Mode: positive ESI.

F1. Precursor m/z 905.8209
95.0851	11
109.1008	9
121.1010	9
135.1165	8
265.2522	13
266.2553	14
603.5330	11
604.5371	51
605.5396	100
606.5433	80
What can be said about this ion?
Small ions: 135.1165 C10H15+, 121.1010 C9H13+, 109.1008 C8H13+, 95.0851 C7H11+. Retention time: 71.3 min.

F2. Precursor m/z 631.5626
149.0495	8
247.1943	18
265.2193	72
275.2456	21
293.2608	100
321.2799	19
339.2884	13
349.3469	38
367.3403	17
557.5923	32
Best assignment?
Tentative composition C41H75O4+. Much of the strong signal is not assigned to this ion. Retention time: 72.0 min.

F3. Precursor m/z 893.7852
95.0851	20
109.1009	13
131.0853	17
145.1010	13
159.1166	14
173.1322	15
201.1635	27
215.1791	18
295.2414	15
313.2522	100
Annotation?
Small ions: 173.1322 C13H17+, 159.1166 C12H15+, 145.1010 C11H13+, 131.0853 C10H11+, 109.1009 C8H13+, 95.0851 C7H11+. Retention time: 71.7 min.

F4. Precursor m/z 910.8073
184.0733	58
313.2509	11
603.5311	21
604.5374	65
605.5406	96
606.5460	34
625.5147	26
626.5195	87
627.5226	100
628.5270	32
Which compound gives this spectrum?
Not annotated. Retention time: 71.4 min.

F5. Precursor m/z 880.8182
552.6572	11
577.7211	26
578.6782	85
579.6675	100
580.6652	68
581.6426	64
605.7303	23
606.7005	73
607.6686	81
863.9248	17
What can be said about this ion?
Tentative composition C55H108NO6+. What was isolated is the M+2 isotope of that ion. Retention time: 71.9 min.

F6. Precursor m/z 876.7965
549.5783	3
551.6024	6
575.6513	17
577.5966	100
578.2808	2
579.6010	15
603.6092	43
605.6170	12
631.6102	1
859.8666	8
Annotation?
Composition C55H106NO6+; not identified further. This scan alone may not settle the call. Retention time: 71.6 min.

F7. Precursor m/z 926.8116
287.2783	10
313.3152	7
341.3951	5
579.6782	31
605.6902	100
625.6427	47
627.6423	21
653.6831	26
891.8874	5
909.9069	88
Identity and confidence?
Composition C59H108NO6+; not identified further. This scan alone may not settle the call. Retention time: 71.3 min.

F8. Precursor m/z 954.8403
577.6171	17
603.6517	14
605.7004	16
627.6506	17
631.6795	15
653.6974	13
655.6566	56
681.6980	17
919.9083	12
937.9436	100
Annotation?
Tentative composition C61H112NO6+. This scan alone may not settle the call. Retention time: 71.6 min.

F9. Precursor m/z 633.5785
95.0852	53 <C7H11+>
97.1009	31 <C7H13+>
109.1010	40 <C8H13+>
111.1166	16 <C8H15+>
121.1011	18 <C9H13+>
123.1167	21 <C9H15+>
135.1167	19 <C10H15+>
149.1324	10 <C11H17+>
265.2523	11 <C18H33O+>
633.5811	100 <precursor>
Which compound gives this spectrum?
Tentative composition C41H77O4+. Confidence 0.81. Retention time: 72.6 min.

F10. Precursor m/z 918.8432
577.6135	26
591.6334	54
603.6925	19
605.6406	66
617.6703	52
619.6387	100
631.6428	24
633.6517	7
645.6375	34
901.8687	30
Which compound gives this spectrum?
Tentative composition C58H112NO6+. Retention time: 72.2 min.

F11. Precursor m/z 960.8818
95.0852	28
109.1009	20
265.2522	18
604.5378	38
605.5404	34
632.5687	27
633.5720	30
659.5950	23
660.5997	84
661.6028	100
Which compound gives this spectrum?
Composition C61H116NO6+; not identified further. What was isolated is the M+2 isotope of that ion. Retention time: 72.6 min.

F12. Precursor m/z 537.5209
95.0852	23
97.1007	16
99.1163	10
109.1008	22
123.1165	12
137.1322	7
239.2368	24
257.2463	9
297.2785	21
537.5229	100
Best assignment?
Candidate ion formulas, none certain: C35H69O3+, score 0.86. The first would be C35H68O3 as [M+H]+. Under C35H69O3+: fragment formulas: 297.2785 C19H37O2+, 257.2463 C16H33O2+, 239.2368 C16H31O+, 137.1322 C10H17+, 123.1165 C9H15+, 109.1008 C8H13+, 99.1163 C7H15+, 97.1007 C7H13+, 95.0852 C7H11+. Retention time: 72.4 min.

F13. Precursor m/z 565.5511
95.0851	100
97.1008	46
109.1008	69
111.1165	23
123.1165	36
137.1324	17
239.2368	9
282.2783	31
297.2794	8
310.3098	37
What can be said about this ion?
Small ions: 137.1324 C10H17+, 123.1165 C9H15+, 111.1165 C8H15+, 109.1008 C8H13+, 97.1008 C7H13+, 95.0851 C7H11+. Candidate ion formulas, none certain: C37H73O3+, score 0.46. Retention time: 72.2 min.

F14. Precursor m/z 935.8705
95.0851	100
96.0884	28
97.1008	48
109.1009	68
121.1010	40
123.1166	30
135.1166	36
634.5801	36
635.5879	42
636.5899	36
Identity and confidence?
Small ions: 135.1166 C10H15+, 123.1166 C9H15+, 121.1010 C9H13+, 109.1009 C8H13+, 97.1008 C7H13+, 95.0851 C7H11+. Retention time: 72.6 min.

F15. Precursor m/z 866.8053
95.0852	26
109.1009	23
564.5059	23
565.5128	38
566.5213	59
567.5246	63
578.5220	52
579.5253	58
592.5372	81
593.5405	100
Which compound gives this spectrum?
Tentative composition C54H106NO6+. What was isolated is the M+2 isotope of that ion. Retention time: 71.6 min.

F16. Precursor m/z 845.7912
307.3435	2
321.3190	7
563.6401	78
571.6413	2
577.6252	21 <C40H81O+>
589.6636	100 <C42H85+>
591.6608	3
603.6444	5 <C42H83O+>
617.7040	2
827.9467	3
Identity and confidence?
Tentative composition C55H105O5+. Retention time: 72.4 min.

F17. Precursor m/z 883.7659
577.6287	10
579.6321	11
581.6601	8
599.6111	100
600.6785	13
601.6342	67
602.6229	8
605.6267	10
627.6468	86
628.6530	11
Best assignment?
Composition C55H104NaO6+; not identified further. This scan alone may not settle the call. Retention time: 72.0 min.

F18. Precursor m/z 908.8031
95.0851	7 <C7H11+>
109.1010	5 <C8H13+>
121.1008	4 <C9H13+>
184.0729	10
265.2520	12 <C18H33O+>
603.5337	83 <C39H71O4+>
604.5373	62
623.5001	5 <C41H67O4+>
625.5158	100 <C41H69O4+>
626.5187	74
What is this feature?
Tentative composition C59H106NO5+. Another ion of the same compound would help confirm this. Confidence 0.65. Retention time: 71.4 min.

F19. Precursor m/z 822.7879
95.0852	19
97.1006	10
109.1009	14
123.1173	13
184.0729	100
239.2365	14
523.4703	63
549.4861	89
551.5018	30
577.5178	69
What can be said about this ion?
Small ions: 123.1173 C9H15+, 109.1009 C8H13+, 97.1006 C7H13+, 95.0852 C7H11+. Retention time: 72.1 min.

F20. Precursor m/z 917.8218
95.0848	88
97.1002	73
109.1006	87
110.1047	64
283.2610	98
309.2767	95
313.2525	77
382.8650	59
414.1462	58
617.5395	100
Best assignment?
Tentative composition C57H109N2O6+. This scan alone may not settle the call. Retention time: 71.2 min.

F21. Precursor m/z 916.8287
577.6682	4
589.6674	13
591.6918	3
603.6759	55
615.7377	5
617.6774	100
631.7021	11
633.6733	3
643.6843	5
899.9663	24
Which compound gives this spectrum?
Tentative composition C58H110NO6+. This scan alone may not settle the call. Retention time: 71.7 min.

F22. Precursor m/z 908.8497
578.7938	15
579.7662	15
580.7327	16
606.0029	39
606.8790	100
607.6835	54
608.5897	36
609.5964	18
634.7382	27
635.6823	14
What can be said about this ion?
Tentative composition C57H112NO6+. What was isolated is the M+2 isotope of that ion. Retention time: 72.6 min.

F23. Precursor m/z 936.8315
95.0852	78 <C7H11+>
109.1010	40 <C8H13+>
121.1010	32 <C9H13+>
265.2531	37 <C18H33O+>
603.5352	64 <C39H71O4+>
604.5344	36
625.5148	39
631.5659	100 <C41H75O4+>
632.5682	51
653.5504	58 <C43H73O4+>
Best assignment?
Tentative composition C61H110NO5+. Retention time: 71.9 min.

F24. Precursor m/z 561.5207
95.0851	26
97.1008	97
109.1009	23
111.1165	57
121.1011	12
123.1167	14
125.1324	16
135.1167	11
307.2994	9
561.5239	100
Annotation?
Candidate ion formulas, none certain: C37H69O3+, score 0.89. Under C37H69O3+: main product ions: 307.2994 C21H39O+, 135.1167 C10H15+, 125.1324 C9H17+, 123.1167 C9H15+, 121.1011 C9H13+, 111.1165 C8H15+, 109.1009 C8H13+, 97.1008 C7H13+, 95.0851 C7H11+. Retention time: 71.8 min.

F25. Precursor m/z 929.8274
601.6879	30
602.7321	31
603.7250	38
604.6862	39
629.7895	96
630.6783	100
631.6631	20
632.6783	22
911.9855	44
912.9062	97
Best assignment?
Tentative composition C59H110NO6+. What was isolated is the M+1 isotope of that ion. Retention time: 71.4 min.

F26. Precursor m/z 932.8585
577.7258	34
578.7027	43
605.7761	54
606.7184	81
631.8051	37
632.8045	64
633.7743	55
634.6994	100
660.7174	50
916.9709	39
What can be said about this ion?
Tentative composition C59H114NO6+. Retention time: 72.5 min.

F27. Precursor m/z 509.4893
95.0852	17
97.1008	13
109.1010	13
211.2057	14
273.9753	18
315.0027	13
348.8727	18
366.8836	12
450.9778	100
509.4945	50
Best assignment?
Small ions: 109.1010 C8H13+, 97.1008 C7H13+, 95.0852 C7H11+. Retention time: 71.1 min.

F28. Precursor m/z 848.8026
95.0853	15 <C7H11+>
135.1169	12 <C10H15+>
184.0727	25 <C9H12O4+•>
265.2513	14 <C18H33O+>
398.9946	20
549.4863	100 <C35H65O4+>
575.5029	57
577.5175	51 <C37H69O4+>
603.5345	29
848.8105	14 <precursor>
Which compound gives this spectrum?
Tentative composition C54H106NO5+. Retention time: 72.1 min.

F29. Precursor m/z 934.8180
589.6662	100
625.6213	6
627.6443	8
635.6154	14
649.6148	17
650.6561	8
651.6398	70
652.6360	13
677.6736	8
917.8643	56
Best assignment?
Tentative composition C61H108NO5+. Retention time: 71.5 min.

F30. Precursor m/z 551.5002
95.0852	56 <C7H11+>
97.1008	19 <C7H13+>
109.1009	42 <C8H13+>
111.1166	8 <C8H15+>
123.1167	26 <C9H15+>
137.1324	12 <C10H17+>
221.2260	6 <C16H29+>
239.2367	28 <C16H31O+>
495.2659	8
551.5021	100 <precursor>
What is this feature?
Composition C35H67O4+; not identified further. Class: Glycerolipids. Confidence 1.00. Retention time: 72.2 min.

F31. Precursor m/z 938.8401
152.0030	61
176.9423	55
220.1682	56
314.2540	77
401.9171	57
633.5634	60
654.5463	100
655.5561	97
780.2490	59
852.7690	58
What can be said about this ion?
Tentative composition C61H110NO5+. What was isolated is the M+2 isotope of that ion. Retention time: 72.1 min.

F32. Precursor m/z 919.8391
95.0850	32 <C7H11+>
109.1006	35 <C8H13+>
283.2601	35
309.2780	27 <C20H37O2+>
311.2933	51 <C20H39O2+>
313.2522	94 <C22H33O+>
339.2656	30
619.5590	36 <C35H75N2O6+>
807.6777	24
863.7388	100
What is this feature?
Tentative composition C57H111N2O6+. Another ion of the same compound would help confirm this. Confidence 0.61. Retention time: 71.9 min.

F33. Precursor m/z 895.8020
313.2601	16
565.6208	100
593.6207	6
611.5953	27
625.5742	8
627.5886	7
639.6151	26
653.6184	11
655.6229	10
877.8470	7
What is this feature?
Composition C59H107O5+; not identified further. This scan alone may not settle the call. Much of the strong signal is not assigned to this ion. Retention time: 72.4 min.

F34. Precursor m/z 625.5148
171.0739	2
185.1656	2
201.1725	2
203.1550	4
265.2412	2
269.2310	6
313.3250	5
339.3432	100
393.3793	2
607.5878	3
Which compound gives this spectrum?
Composition C41H69O4+; not identified further. This scan alone may not settle the call. Much of the strong signal is not assigned to this ion. Retention time: 71.6 min.

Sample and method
Organism or sample type: Homo sapiens
Acquired on: LTQ Orbitrap Velos
Treatment: mock infection
Method: lipidomics, positive mode
Material: Calu-3 2B4 cells
Time: 18 hours
Project: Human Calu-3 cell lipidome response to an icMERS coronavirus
